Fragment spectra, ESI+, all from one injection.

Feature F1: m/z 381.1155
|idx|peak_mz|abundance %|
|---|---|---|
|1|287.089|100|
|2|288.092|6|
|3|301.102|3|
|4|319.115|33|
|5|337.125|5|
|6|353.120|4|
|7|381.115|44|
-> Unknown. RT 87 s.

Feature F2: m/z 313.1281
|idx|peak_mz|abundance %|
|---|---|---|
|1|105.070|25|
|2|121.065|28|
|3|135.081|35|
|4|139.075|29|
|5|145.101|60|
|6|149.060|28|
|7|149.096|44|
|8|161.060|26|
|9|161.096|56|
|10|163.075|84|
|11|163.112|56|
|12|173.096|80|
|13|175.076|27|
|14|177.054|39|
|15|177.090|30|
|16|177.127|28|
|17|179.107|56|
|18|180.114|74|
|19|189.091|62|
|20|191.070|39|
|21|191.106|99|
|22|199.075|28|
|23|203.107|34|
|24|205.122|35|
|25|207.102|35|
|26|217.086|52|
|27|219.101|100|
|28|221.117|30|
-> Fragments with one fitting formula: 163.112 C11H15O+, 149.096 C10H13O+, 145.101 C11H13+, 135.081 C9H11O+, 121.065 C8H9O+, 105.070 C8H9+. RT 87 s.

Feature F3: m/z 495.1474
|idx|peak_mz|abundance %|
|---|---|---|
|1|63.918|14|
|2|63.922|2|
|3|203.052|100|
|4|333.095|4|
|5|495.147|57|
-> No confident match or formula. RT 90 s.

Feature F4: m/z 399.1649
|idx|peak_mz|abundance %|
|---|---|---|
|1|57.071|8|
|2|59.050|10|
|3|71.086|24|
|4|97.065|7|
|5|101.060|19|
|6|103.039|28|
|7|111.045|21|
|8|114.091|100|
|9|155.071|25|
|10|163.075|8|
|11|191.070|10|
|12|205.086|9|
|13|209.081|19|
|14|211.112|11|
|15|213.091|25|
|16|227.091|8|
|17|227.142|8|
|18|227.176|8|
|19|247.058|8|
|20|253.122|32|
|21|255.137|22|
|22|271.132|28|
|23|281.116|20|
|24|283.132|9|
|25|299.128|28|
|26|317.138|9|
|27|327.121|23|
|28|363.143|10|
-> Fragments with one fitting formula: 155.071 C8H11O3+, 114.091 C6H12NO+, 111.045 C6H7O2+, 103.039 C4H7O3+, 101.060 C5H9O2+, 97.065 C6H9O+, 71.086 C5H11+, 59.050 C3H7O+. RT 97 s.

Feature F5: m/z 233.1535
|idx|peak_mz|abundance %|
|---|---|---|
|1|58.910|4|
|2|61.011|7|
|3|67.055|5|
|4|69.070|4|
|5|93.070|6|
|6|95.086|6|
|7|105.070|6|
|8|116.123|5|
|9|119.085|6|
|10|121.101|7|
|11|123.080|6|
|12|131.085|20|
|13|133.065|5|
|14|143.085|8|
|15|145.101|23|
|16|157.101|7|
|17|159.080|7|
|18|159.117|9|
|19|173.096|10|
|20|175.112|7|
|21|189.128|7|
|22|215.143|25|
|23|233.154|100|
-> Fragments with one fitting formula: 173.096 C12H13O+, 143.085 C11H11+, 133.065 C9H9O+, 131.085 C10H11+, 123.080 C8H11O+, 105.070 C8H9+, 93.070 C7H9+, 69.070 C5H9+. RT 105 s.

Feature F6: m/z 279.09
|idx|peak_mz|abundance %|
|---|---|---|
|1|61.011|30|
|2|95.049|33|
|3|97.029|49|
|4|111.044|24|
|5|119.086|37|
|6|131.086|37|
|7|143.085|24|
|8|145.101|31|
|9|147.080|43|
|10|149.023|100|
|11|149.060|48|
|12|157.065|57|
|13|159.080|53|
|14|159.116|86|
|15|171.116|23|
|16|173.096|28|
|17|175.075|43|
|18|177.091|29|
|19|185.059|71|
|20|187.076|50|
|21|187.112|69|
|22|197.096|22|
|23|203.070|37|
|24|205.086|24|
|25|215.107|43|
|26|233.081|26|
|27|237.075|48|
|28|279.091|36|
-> Fragments with one fitting formula: 173.096 C12H13O+, 157.065 C11H9O+, 145.101 C11H13+, 143.085 C11H11+, 131.086 C10H11+, 119.086 C9H11+, 111.044 C6H7O2+, 97.029 C5H5O2+, 95.049 C6H7O+. RT 106 s.

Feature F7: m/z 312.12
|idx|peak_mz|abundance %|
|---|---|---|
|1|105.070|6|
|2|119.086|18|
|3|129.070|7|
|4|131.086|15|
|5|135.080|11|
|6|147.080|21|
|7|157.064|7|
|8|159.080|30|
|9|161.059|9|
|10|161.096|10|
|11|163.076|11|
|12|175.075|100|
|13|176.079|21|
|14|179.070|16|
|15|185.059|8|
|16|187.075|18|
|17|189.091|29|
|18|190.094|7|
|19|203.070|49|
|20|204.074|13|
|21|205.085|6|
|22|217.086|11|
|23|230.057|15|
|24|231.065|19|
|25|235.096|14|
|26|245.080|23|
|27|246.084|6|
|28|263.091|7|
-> Likely calcium adduct ion: CaC9H24N2O7+. Confidence 0.51. RT 113 s.

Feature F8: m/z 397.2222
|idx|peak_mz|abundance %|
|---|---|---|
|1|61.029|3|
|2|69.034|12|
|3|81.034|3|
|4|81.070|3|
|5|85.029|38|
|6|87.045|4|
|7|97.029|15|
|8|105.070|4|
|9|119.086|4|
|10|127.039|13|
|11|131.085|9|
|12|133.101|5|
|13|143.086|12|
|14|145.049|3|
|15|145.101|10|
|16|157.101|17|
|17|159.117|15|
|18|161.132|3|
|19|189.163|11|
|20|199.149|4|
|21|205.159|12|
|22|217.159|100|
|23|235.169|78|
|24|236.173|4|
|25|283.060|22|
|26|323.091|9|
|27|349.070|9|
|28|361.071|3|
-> Fragments with one fitting formula: 159.117 C12H15+, 157.101 C12H13+, 145.101 C11H13+, 143.086 C11H11+, 131.085 C10H11+, 127.039 C6H7O3+, 97.029 C5H5O2+, 85.029 C4H5O2+, 69.034 C4H5O+. RT 114 s.

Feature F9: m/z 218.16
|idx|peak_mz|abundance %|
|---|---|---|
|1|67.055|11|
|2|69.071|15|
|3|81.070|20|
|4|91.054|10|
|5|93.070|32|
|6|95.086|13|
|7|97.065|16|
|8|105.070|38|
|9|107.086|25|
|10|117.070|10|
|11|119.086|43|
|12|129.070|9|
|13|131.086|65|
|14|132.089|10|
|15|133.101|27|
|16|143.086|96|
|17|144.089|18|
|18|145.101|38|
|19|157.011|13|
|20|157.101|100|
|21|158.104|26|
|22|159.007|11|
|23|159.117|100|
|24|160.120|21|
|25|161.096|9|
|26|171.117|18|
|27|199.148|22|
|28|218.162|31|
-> No annotation. RT 115 s.

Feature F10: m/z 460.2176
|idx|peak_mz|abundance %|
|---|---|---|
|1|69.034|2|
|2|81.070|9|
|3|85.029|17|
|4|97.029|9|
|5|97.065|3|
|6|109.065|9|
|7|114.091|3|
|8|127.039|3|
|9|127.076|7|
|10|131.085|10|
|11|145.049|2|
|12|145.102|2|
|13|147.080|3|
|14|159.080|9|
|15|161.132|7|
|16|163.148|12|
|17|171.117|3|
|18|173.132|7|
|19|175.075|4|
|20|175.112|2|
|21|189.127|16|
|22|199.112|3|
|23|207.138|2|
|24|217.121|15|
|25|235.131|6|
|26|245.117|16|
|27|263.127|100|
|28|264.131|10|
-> Fragments with one fitting formula: 173.132 C13H17+, 163.148 C12H19+, 161.132 C12H17+, 159.080 C11H11O+, 131.085 C10H11+, 127.076 C7H11O2+, 109.065 C7H9O+, 97.029 C5H5O2+, 85.029 C4H5O2+, 81.070 C6H9+. RT 119 s.

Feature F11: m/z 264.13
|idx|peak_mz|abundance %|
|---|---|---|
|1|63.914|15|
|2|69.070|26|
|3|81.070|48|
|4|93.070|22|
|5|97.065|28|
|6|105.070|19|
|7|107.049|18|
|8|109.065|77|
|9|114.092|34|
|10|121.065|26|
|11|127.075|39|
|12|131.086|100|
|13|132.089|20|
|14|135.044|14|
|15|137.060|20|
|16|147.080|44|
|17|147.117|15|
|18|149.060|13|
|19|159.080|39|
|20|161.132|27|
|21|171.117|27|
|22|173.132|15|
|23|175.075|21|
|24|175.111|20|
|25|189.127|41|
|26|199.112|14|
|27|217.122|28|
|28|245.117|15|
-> Fragments with one fitting formula: 127.075 C7H11O2+, 121.065 C8H9O+. RT 119 s.

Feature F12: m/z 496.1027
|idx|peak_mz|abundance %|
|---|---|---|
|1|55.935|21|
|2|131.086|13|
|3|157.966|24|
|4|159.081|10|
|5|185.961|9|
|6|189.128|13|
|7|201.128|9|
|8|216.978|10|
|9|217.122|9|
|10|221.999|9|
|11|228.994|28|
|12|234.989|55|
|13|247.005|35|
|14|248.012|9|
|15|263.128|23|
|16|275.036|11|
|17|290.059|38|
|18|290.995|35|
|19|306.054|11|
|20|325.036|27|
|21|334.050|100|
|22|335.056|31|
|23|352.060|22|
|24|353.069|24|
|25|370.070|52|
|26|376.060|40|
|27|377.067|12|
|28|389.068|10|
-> Fragments with one fitting formula: 131.086 C10H11+. RT 119 s.

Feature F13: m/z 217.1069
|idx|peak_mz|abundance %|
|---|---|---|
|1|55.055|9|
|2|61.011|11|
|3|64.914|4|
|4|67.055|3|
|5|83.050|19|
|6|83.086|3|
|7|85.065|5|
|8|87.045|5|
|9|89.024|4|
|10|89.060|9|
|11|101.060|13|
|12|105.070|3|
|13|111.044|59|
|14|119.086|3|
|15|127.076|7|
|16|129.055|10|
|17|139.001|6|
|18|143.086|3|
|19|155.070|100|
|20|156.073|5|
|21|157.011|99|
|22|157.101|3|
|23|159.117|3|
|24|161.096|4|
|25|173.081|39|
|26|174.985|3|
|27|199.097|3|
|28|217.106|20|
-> Fragments with one fitting formula: 155.070 C8H11O3+, 129.055 C6H9O3+, 127.076 C7H11O2+, 111.044 C6H7O2+, 101.060 C5H9O2+, 89.060 C4H9O2+, 87.045 C4H7O2+, 83.050 C5H7O+. RT 129 s.

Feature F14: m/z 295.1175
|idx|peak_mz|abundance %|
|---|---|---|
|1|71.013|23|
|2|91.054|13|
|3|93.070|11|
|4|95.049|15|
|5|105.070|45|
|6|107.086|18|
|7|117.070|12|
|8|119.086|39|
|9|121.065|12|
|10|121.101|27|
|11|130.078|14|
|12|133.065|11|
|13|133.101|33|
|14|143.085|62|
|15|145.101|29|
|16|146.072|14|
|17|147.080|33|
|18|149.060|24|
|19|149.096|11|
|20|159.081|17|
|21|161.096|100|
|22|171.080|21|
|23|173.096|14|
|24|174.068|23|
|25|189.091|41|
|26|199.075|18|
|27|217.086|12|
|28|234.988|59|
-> Fragments with one fitting formula: 173.096 C12H13O+, 161.096 C11H13O+, 149.096 C10H13O+, 146.072 C8H8N3+, 145.101 C11H13+, 143.085 C11H11+, 133.065 C9H9O+, 121.065 C8H9O+, 119.086 C9H11+, 117.070 C9H9+, 107.086 C8H11+, 105.070 C8H9+, 95.049 C6H7O+, 93.070 C7H9+, 91.054 C7H7+, 71.013 C3H3O2+. RT 130 s.

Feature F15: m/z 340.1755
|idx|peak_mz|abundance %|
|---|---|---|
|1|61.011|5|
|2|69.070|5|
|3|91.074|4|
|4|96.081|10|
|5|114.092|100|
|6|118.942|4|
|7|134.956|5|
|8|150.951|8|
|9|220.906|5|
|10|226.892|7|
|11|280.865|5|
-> Fragments with one fitting formula: 114.092 C6H12NO+, 96.081 C6H10N+, 69.070 C5H9+. RT 131 s.

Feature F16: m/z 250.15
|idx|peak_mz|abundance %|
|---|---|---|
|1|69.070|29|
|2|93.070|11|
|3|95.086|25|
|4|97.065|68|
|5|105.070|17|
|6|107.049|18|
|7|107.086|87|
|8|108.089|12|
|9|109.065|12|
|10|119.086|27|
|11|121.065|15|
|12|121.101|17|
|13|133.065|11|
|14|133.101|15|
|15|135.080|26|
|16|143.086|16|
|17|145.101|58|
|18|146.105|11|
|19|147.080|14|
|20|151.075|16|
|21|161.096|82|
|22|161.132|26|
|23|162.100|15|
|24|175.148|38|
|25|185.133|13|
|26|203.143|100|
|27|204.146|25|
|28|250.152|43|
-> No annotation. RT 134 s.

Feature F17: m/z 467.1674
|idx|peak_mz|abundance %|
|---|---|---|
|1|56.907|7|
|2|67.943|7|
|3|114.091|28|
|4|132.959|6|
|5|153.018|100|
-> Fragments with one fitting formula: 114.091 C6H12NO+. RT 135 s.

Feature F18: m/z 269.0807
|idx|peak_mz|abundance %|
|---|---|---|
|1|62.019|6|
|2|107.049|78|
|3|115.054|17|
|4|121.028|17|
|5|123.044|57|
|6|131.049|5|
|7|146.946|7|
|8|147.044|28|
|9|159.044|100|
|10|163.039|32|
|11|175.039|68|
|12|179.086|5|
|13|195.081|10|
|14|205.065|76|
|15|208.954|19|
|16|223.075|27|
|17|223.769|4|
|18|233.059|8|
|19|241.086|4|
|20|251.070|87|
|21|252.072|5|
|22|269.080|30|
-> Fragments with one fitting formula: 123.044 C7H7O2+, 121.028 C7H5O2+, 115.054 C9H7+, 107.049 C7H7O+. RT 141 s.

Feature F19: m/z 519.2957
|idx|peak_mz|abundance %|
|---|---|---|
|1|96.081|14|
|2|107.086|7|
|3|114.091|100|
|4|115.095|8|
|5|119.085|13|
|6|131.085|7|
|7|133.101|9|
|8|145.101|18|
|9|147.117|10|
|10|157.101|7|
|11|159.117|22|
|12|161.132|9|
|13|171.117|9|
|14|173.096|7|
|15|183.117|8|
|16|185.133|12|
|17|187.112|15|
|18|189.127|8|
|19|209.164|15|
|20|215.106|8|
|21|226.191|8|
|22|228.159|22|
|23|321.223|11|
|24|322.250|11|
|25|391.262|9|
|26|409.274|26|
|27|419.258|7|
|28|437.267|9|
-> Fragments with one fitting formula: 171.117 C13H15+, 159.117 C12H15+, 157.101 C12H13+, 147.117 C11H15+, 145.101 C11H13+, 131.085 C10H11+, 119.085 C9H11+, 114.091 C6H12NO+, 107.086 C8H11+, 96.081 C6H10N+. RT 158 s.

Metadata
Organism or sample type: Euphorbiaceae
Instrument: Q-Exactive Plus
Preparation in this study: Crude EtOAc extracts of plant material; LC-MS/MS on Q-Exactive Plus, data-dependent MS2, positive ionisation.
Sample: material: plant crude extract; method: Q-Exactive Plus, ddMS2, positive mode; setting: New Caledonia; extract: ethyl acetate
Study: New Caledonian Euphorbiaceae part2
MassIVE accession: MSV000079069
